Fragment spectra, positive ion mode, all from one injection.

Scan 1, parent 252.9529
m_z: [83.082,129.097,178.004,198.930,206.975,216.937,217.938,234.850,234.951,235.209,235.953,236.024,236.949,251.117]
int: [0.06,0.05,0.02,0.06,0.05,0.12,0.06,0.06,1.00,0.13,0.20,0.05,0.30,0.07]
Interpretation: Likely inorganic or metal-containing ion. Estimated probability 0.80. RT 96 s.

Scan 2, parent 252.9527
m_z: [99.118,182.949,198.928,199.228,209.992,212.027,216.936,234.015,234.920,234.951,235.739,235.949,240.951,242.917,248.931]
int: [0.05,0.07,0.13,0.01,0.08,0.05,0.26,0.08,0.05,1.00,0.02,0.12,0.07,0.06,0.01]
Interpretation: Likely inorganic or metal-containing ion. Estimated probability 0.80. RT 100 s.

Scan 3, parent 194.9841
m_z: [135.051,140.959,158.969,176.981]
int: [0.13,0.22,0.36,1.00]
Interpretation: Likely inorganic or metal-containing ion. This scan alone may not settle the call. Estimated probability 0.78. RT 102 s.

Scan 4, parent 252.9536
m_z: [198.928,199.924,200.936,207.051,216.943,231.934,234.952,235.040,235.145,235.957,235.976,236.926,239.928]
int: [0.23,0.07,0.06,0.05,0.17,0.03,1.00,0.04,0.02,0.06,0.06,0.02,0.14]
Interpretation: Likely inorganic or metal-containing ion. Estimated probability 0.80. RT 106 s.

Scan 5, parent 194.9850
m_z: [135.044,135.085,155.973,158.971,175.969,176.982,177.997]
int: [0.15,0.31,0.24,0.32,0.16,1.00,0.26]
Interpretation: Likely inorganic or metal-containing ion. This scan alone may not settle the call. Estimated probability 0.77. RT 106 s.

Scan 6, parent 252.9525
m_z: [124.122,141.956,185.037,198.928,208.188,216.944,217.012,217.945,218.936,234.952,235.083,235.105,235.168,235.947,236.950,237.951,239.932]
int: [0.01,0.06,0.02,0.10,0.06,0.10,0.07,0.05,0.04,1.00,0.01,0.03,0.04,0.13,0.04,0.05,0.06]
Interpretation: Likely inorganic or metal-containing ion. Estimated probability 0.80. RT 107 s.

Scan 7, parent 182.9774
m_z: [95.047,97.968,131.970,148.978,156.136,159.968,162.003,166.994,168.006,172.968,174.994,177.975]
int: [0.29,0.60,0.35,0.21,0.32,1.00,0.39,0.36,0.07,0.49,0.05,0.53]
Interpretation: Likely inorganic or metal-containing ion. This scan alone may not settle the call. Estimated probability 0.67. RT 110 s.

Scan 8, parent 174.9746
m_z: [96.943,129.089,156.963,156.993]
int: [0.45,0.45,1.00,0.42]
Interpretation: Likely inorganic or metal-containing ion. This scan alone may not settle the call. Estimated probability 0.74. RT 111 s.

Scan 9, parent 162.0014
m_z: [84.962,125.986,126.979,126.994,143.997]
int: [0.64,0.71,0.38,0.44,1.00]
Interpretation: Probably not a sample metabolite as such: calcium adduct ion, CaC4H10O2S+. Estimated probability 0.51. RT 125 s.

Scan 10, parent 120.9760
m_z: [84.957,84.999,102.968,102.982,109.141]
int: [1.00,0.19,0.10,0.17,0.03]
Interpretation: Likely inorganic or metal-containing ion. This scan alone may not settle the call. Estimated probability 0.70. RT 126 s.

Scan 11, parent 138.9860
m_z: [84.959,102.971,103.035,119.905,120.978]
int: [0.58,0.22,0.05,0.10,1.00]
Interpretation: Likely inorganic or metal-containing ion. This scan alone may not settle the call. Estimated probability 0.65. RT 130 s.

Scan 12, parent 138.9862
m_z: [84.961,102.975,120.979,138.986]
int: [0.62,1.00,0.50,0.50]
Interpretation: Likely inorganic or metal-containing ion. This scan alone may not settle the call. Estimated probability 0.77. RT 132 s.

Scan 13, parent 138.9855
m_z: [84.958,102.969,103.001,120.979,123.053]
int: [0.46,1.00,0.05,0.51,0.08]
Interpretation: Likely inorganic or metal-containing ion. This scan alone may not settle the call. Estimated probability 0.74. RT 139 s.

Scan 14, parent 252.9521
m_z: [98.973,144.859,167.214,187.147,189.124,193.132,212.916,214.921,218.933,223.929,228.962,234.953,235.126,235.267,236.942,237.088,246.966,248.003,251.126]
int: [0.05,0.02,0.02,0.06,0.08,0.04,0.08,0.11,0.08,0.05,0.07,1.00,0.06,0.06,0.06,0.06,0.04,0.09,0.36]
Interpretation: Likely inorganic or metal-containing ion. This scan alone may not settle the call. Estimated probability 0.78. RT 141 s.

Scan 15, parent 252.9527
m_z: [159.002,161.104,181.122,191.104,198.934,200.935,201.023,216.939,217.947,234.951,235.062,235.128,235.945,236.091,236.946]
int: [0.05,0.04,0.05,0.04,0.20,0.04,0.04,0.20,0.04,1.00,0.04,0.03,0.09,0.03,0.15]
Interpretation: Likely inorganic or metal-containing ion. Estimated probability 0.80. RT 144 s.

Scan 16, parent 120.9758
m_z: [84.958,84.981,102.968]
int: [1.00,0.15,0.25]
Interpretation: Likely inorganic or metal-containing ion. This scan alone may not settle the call. Estimated probability 0.63. RT 146 s.

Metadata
Source: Homo sapiens
Acquired on: maXis
Preparation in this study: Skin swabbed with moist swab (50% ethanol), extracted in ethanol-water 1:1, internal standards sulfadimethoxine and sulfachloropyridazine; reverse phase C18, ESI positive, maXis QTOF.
Material: facial skin swab
Method: C18 reverse phase, ESI positive, maXis
Extract: ethanol-water 1:1
Clinical group: healthy
Dataset: Shiseido skin samples
MassIVE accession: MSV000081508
